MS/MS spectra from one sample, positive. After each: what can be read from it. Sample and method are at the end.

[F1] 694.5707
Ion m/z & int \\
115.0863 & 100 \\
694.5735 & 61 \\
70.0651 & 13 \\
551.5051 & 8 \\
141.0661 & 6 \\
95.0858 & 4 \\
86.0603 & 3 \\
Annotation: Fragments with one fitting formula: 115.0863 C5H11N2O+, 70.0651 C4H8N+. Retention 1284 s.

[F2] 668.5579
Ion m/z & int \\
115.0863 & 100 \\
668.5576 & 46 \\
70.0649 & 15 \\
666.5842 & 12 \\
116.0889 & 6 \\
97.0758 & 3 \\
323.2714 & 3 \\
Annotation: Fragments with one fitting formula: 115.0863 C5H11N2O+, 70.0649 C4H8N+. Retention 1283 s.

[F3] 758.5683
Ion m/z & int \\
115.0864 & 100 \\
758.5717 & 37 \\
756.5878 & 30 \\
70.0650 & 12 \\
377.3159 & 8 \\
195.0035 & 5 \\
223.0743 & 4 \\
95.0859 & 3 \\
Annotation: Fragments with one fitting formula: 115.0864 C5H11N2O+, 70.0650 C4H8N+. Retention 1281 s.

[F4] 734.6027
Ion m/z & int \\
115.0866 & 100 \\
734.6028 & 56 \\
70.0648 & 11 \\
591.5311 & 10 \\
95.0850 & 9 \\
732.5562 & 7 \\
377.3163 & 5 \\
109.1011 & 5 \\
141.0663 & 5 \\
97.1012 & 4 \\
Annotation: Fragments with one fitting formula: 115.0866 C5H11N2O+, 95.0850 C7H11+, 70.0648 C4H8N+. Retention 1322 s.

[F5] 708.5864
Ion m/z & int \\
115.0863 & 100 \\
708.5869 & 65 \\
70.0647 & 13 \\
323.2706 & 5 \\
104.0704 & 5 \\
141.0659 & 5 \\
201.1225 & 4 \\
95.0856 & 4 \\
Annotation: Fragments with one fitting formula: 115.0863 C5H11N2O+, 104.0704 C4H10NO2+, 70.0647 C4H8N+. Tentative formulas, best first: C41H78N3O6+, score 0.09. Retention 1309 s.

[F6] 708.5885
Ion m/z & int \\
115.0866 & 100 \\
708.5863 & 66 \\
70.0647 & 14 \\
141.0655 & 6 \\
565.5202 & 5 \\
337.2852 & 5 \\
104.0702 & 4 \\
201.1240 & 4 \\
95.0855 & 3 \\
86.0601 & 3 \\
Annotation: Fragments with one fitting formula: 115.0866 C5H11N2O+, 70.0647 C4H8N+. Tentative formulas, best first: C41H78N3O6+, score 0.10. Retention 1310 s.

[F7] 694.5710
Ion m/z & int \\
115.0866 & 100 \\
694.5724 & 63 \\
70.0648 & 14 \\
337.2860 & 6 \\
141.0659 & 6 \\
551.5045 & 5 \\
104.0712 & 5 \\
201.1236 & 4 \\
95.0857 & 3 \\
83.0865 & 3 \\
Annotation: Fragments with one fitting formula: 115.0866 C5H11N2O+, 70.0648 C4H8N+. Retention 1286 s.

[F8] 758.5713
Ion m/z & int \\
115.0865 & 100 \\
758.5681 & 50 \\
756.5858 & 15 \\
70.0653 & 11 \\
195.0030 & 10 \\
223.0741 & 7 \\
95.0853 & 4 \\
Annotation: Fragments with one fitting formula: 115.0865 C5H11N2O+, 70.0653 C4H8N+. Retention 1290 s.

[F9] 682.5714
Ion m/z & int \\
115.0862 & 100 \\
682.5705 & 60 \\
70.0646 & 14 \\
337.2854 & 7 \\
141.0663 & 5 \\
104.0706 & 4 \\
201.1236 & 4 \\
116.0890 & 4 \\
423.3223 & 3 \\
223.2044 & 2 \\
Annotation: Fragments with one fitting formula: 115.0862 C5H11N2O+, 70.0646 C4H8N+. Retention 1306 s.

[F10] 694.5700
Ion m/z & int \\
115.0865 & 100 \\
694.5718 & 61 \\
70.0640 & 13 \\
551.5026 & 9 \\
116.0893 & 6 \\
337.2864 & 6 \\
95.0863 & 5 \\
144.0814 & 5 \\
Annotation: Fragments with one fitting formula: 115.0865 C5H11N2O+, 95.0863 C7H11+, 70.0640 C4H8N+. Retention 1283 s.

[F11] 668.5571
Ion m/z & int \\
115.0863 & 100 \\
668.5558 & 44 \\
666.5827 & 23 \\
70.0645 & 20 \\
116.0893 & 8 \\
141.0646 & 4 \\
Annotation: Fragments with one fitting formula: 115.0863 C5H11N2O+, 70.0645 C4H8N+. Commonly read as 70.0645 (proline immonium), though other structures fit. Retention 1298 s.

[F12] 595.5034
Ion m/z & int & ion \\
115.0862 & 100 & C5H11N2O+ \\
595.5029 & 77 & C35H67N2O5+ precursor \\
70.0645 & 23 & C4H8N+ \\
209.1893 & 5 & C14H25O+ \\
Annotation: Tentatively CCCCC=CCCCCCCCC(=O)OC(CCCCCCCC)CCCCCCC(=O)NC(CCCN)C(=O)O or a related isomer (C35H66N2O5, [M+H]+). Estimated probability 0.51. Retention 1288 s.
Chance of each structure for C35H66N2O5 [M+H]+: CCCCCCCCC=CCCCCCCCCCC(=O)OC(CCC)CCCCCC(=O)NC(CCCN)C(=O)O: 0.14 | CCCCCC=CCCCCCCCC(=O)OC(CCCCCCC)CCCCCCC(=O)NC(CCCN)C(=O)O: 0.08 | CCCCCCC=CCCCCCCCC(=O)OC(CCCCCC)CCCCCCC(=O)NC(CCCN)C(=O)O: 0.07 | CCCCC=CCCCCCCCC(=O)OC(CCCCCCCC)CCCCCCC(=O)NC(CCCN)C(=O)O: 0.07 | CCCC=CCCCCCCCC(=O)OC(CCCCCCCC)CCCCCCCC(=O)NC(CCCN)C(=O)O: 0.07 | none of these: 0.57

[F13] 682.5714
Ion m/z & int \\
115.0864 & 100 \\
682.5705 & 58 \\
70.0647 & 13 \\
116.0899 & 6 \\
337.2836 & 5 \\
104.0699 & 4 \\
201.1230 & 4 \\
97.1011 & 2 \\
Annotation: Fragments with one fitting formula: 115.0864 C5H11N2O+, 70.0647 C4H8N+. Retention 1304 s.

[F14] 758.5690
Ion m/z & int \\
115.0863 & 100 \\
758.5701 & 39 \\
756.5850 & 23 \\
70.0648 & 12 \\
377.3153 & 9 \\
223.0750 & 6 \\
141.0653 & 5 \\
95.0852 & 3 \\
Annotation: Fragments with one fitting formula: 115.0863 C5H11N2O+, 70.0648 C4H8N+. Retention 1279 s.

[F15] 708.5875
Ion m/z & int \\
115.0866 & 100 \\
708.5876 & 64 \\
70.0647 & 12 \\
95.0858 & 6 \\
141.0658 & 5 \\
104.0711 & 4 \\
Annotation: Fragments with one fitting formula: 115.0866 C5H11N2O+, 95.0858 C7H11+, 70.0647 C4H8N+. Tentative formulas, best first: C41H78N3O6+, score 0.09. Retention 1308 s.

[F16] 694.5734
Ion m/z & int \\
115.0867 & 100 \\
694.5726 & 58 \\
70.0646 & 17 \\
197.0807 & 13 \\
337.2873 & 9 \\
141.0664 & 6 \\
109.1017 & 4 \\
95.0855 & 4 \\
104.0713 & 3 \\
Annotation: Fragments with one fitting formula: 115.0867 C5H11N2O+, 70.0646 C4H8N+. Commonly read as 70.0646 (proline immonium), though other structures fit. Retention 1313 s.

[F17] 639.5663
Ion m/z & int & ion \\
115.0863 & 100 & C5H11N2O+ \\
639.5655 & 70 & C38H75N2O5+ precursor \\
70.0646 & 32 & C4H8N+ \\
159.0758 & 5 & C6H11N2O3+ \\
88.0752 & 5 & C4H10NO+ \\
Annotation: Ion C38H75N2O5+, likely [M+H]+ of C38H74N2O5; structure open. Class: Carboxylic acids and derivatives. Estimated probability 0.97. Retention 1290 s.
Chance of each structure for C38H74N2O5 [M+H]+: CCCCCCCCCCCCCCCC(=O)OC(CCCCCCCCCCCCCC)CC(=O)NC(CCCN)C(=O)O: 0.13 | 5-amino-2-(7-icosanoyloxytridecanoylamino)pentanoic acid, CCCCCCCCCCCCCCCCCCCC(=O)OC(CCCCCC)CCCCCC(=O)NC(CCCN)C(=O)O: 0.05 | CCCCCCCCCCCCCC(=O)OC(CCCCCCCCCC)CCCCCCCC(=O)NC(CCCN)C(=O)O: 0.04 | none of these: 0.78

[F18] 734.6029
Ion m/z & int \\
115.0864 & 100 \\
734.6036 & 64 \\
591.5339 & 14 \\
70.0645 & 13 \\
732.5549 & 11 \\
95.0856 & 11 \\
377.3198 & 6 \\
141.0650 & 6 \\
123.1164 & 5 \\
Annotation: Fragments with one fitting formula: 123.1164 C9H15+, 115.0864 C5H11N2O+, 95.0856 C7H11+, 70.0645 C4H8N+. Retention 1320 s.

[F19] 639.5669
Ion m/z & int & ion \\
115.0864 & 100 & C5H11N2O+ \\
639.5656 & 70 & C38H75N2O5+ precursor \\
70.0645 & 34 & C4H8N+ \\
88.0753 & 8 & C4H10NO+ \\
133.0966 & 7 & C5H13N2O2+ \\
97.1011 & 4 & C7H13+ \\
Annotation: Ion C38H75N2O5+, likely [M+H]+ of C38H74N2O5; structure open. Class: Carboxylic acids and derivatives. Estimated probability 0.97. Retention 1305 s.
Chance of each structure for C38H74N2O5 [M+H]+: CCCCCCCCCCCCCCCC(=O)OC(CCCCCCCCCCCCCC)CC(=O)NC(CCCN)C(=O)O: 0.13 | 5-amino-2-(7-icosanoyloxytridecanoylamino)pentanoic acid, CCCCCCCCCCCCCCCCCCCC(=O)OC(CCCCCC)CCCCCC(=O)NC(CCCN)C(=O)O: 0.05 | CCCCCCCCCCCCCC(=O)OC(CCCCCCCCCC)CCCCCCCC(=O)NC(CCCN)C(=O)O: 0.04 | none of these: 0.78

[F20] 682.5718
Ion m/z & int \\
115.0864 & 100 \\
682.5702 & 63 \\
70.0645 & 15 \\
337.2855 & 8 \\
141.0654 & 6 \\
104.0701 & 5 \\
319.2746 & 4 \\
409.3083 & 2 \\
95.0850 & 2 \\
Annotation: Fragments with one fitting formula: 115.0864 C5H11N2O+, 70.0645 C4H8N+. Retention 1305 s.

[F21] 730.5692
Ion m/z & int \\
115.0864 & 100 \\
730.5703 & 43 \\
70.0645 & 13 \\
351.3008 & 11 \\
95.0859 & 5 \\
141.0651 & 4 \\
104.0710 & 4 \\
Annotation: Fragments with one fitting formula: 115.0864 C5H11N2O+, 70.0645 C4H8N+. Retention 1280 s.

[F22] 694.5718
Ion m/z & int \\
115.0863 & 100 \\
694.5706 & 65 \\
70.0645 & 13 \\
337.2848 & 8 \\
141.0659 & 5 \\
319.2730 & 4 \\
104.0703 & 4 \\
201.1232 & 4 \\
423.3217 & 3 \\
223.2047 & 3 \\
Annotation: Fragments with one fitting formula: 115.0863 C5H11N2O+, 70.0645 C4H8N+. Retention 1298 s.

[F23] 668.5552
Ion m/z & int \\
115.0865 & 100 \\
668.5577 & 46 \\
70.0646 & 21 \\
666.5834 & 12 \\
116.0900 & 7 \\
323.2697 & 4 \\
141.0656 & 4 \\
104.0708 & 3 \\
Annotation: Fragments with one fitting formula: 115.0865 C5H11N2O+, 70.0646 C4H8N+. Commonly read as 70.0646 (proline immonium), though other structures fit. Retention 1282 s.

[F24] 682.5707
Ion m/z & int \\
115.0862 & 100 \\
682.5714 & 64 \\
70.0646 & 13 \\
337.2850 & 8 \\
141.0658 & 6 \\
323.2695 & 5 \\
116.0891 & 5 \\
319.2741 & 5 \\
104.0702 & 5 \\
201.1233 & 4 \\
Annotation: Fragments with one fitting formula: 115.0862 C5H11N2O+, 70.0646 C4H8N+. Retention 1318 s.

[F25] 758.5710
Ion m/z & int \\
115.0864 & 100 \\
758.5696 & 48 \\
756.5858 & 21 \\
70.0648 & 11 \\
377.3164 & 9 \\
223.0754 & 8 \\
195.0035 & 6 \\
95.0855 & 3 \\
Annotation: Fragments with one fitting formula: 115.0864 C5H11N2O+, 70.0648 C4H8N+. Retention 1276 s.

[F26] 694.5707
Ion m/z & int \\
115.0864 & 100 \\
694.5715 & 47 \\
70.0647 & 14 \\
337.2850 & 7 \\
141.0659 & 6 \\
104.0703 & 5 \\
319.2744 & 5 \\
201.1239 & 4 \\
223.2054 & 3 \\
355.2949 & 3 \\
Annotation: Fragments with one fitting formula: 115.0864 C5H11N2O+, 70.0647 C4H8N+. Retention 1300 s.

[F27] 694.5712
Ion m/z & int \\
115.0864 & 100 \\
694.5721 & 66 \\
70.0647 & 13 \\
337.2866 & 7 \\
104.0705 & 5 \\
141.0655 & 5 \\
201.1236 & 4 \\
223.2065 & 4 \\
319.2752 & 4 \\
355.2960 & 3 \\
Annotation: Fragments with one fitting formula: 115.0864 C5H11N2O+, 70.0647 C4H8N+. Retention 1294 s.

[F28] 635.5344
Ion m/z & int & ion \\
115.0865 & 100 & C5H11N2O+ \\
635.5353 & 73 & C38H71N2O5+ precursor \\
70.0647 & 26 & C4H8N+ \\
133.0972 & 7 & C5H13N2O2+ \\
95.0856 & 5 & C7H11+ \\
Annotation: Tentative composition C38H71N2O5+. Estimated probability 0.69. Retention 1321 s.
Chance of each structure for C38H70N2O5 [M+H]+: CCCCCC=CCC=CCCCCCCCCCCCC(=O)OC(CCCC)CCCCCC(=O)NC(CCCN)C(=O)O: 0.06 | CCCCCCC=CCC=CCCCCCCCC(=O)OC(CCCCCC)CCCCCCC(=O)NC(CCCN)C(=O)O: 0.04 | CCCCCC=CCC=CCCCCCCCCCC(=O)OC(CCCCCC)CCCCCC(=O)NC(CCCN)C(=O)O: 0.04 | CCCCCCC=CCC=CCCCCCCCCCC(=O)OC(CCCCC)CCCCCC(=O)NC(CCCN)C(=O)O: 0.04 | none of these: 0.82

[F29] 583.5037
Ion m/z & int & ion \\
115.0863 & 100 & C5H11N2O+ \\
583.5035 & 83 & C34H67N2O5+ precursor \\
70.0647 & 28 & C4H8N+ \\
133.0976 & 7 & C5H13N2O2+ \\
324.2539 & 5 & C19H34NO3+ \\
Annotation: Tentatively CCCCCCCCCCCCCCC(=O)OC(CCCCCC)CCCCCCC(=O)NC(CCCN)C(=O)O or a related isomer (C34H66N2O5, [M+H]+). Class: Carboxylic acids and derivatives. Estimated probability 0.53. Retention 1306 s.
Chance of each structure for C34H66N2O5 [M+H]+: CCCCCCCCCCCCCCC(=O)OC(CCCCCC)CCCCCCC(=O)NC(CCCN)C(=O)O: 0.15 | CCCCCCCCCCCC(CC(=O)NC(CCCN)C(=O)O)OC(=O)CCCCCCCCCCCC(C)C (in silico): 0.05 | none of these: 0.80

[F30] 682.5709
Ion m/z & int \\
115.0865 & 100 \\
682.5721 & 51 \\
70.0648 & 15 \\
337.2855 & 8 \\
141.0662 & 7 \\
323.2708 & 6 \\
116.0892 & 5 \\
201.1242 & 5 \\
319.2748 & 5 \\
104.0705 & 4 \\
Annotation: Fragments with one fitting formula: 115.0865 C5H11N2O+, 70.0648 C4H8N+. Commonly read as 70.0648 (proline immonium), though other structures fit. Retention 1321 s.

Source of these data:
Sample origin: Vibrio
Instrument: impact II
Medium: agar
Extract: Lyophilized
Strain: MCA25
Study: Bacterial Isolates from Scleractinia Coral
